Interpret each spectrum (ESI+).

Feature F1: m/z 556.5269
[216.9239] 127
[226.9506] 238
[254.2498] 221 C16H32NO+
[266.2806] 403
[284.2929] 737 C18H38NO+
[285.2943] 186
[520.5018] 347
[538.5179] 1000 C34H68NO3+ (H2O lost)
[539.5219] 374
[556.5209] 161
ID: Probably Cer 34:0;O3, C34H69NO4, as [M+H]+. tR 9.0 min.

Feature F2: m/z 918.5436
[146.9816] 601 C2H5NaO4P+
[226.9475] 91
[577.5219] 165 C37H69O4+
[599.4985] 344
[600.4750] 100
[723.4777] 382
[724.4995] 294
[782.5695] 1000
[783.5674] 647
[784.5690] 167
ID: Best ion formula, uncertain: C48H82NNaO12P+. Another ion of the same compound would help confirm this. tR 8.3 min.

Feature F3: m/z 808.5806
[146.9823] 1000
[184.0726] 407 C5H15NO4P+
[200.9512] 151
[603.5438] 126
[625.5135] 222
[626.5161] 133
[627.5251] 163
[749.5095] 192 C43H74O8P+ (C3H9N lost)
[751.5225] 138 C43H76O8P+ (C3H7N lost)
[808.5891] 208 C46H83NO8P+ precursor
ID: Ion formula C46H83NO8P+; adduct and structure open. Class: Glycerophospholipids. tR 8.9 min.

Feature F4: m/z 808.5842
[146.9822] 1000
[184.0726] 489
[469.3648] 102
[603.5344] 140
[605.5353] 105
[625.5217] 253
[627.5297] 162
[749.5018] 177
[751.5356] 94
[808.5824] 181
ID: Ion formula C46H83NO8P+; adduct and structure open. tR 8.8 min.

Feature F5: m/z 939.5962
[146.9827] 47 C4H4O4P+
[200.9532] 41
[226.9564] 58
[336.9174] 19
[808.5831] 20
[810.5658] 27
[810.6192] 23
[937.5679] 26
[937.6171] 26
[939.5967] 1000 C51H88O13P+ precursor
ID: Tentatively the lipid PI 42:6 (C51H87O13P, [M+H]+). This scan alone may not settle the call. tR 8.6 min.

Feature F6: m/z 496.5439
[158.9595] 171
[226.9473] 51
[254.2797] 70
[268.3001] 1000 C18H38N+
[269.3016] 180
[272.2901] 124
[273.2965] 41
[478.5300] 106 C33H68N+ (H2O lost)
[496.5463] 489 C33H70NO+ precursor
ID: Best ion formula, uncertain: C33H70NO+. tR 8.4 min.

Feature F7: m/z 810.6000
[146.9812] 1000
[184.0726] 903 C5H15NO4P+
[603.5319] 150 C39H71O4+
[625.5156] 160
[626.5233] 123
[627.5283] 159
[749.5155] 132
[751.5284] 132 C43H76O8P+ (C3H9N lost)
[808.5809] 143
[810.6069] 171 C46H85NO8P+ precursor
ID: Best ion formula, uncertain: C46H85NO8P+. tR 8.6 min.

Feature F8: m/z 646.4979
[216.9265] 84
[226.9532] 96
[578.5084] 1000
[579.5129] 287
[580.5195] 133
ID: Reads as inorganic or metal-containing ion. tR 9.0 min.

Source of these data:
Mass spectrometer: maXis
Run details: method: positive mode LC-MS/MS, maXis; run type: blank
Dataset: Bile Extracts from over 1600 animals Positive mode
